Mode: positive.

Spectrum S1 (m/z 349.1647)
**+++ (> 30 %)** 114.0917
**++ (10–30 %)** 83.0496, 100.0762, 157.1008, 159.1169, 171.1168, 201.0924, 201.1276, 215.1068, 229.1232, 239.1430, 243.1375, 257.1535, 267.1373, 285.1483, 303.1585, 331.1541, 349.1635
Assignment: Ion C19H25O6+, likely [M+H]+ of C19H24O6; structure open. Retention time: 5.4 min.
Peak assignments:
  83.0496 = C5H7O+
  157.1008 = C12H13+ loss of C7H12O6
  159.1169 = C12H15+ loss of C7H10O6
  171.1168 = C13H15+ loss of C6H10O6
  201.0924 = C13H13O2+ loss of C6H12O4
  201.1276 = C14H17O+ loss of C5H8O5
  215.1068 = C14H15O2+ loss of C5H10O4
  229.1232 = C15H17O2+ loss of C4H8O4
  239.1430 = C17H19O+ loss of C2H6O5
  257.1535 = C17H21O2+ loss of C2H4O4
  349.1635 = C19H25O6+ (precursor)

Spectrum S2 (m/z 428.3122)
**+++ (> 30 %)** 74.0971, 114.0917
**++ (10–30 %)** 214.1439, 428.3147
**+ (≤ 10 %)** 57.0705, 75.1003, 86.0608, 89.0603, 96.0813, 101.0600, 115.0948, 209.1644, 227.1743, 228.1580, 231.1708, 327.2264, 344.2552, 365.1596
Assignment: Ion C22H42N3O5+, likely [M+H]+ of C22H41N3O5; structure open. A better scan would help confirm this. Retention time: 5.4 min.
Peak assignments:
  57.0705 = C4H9+
  74.0971 = C4H12N+
  86.0608 = C4H8NO+
  96.0813 = C6H10N+
  101.0600 = C5H9O2+
  114.0917 = C6H12NO+
  214.1439 = C11H20NO3+
  231.1708 = C11H23N2O3+ loss of C11H19NO2
  344.2552 = C17H34N3O4+ loss of C5H8O
  428.3147 = C22H42N3O5+ (precursor)

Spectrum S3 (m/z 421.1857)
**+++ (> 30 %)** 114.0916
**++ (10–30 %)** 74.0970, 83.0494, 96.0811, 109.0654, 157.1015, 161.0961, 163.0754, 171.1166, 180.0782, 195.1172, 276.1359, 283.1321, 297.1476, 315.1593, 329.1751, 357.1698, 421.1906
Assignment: Tentative composition C22H29O8+. Another ion of the same compound would help confirm this. Retention time: 5.4 min.

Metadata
Source given for the study: environmental samples
MS platform: Q Exactive HF
Preparation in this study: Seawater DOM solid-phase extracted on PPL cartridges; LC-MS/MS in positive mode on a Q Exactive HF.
Run details: extract: PPL solid-phase extraction; material: seawater dissolved organic matter; method: LC-MS/MS positive mode, Q Exactive HF; setting: incubation experiment E1
Title: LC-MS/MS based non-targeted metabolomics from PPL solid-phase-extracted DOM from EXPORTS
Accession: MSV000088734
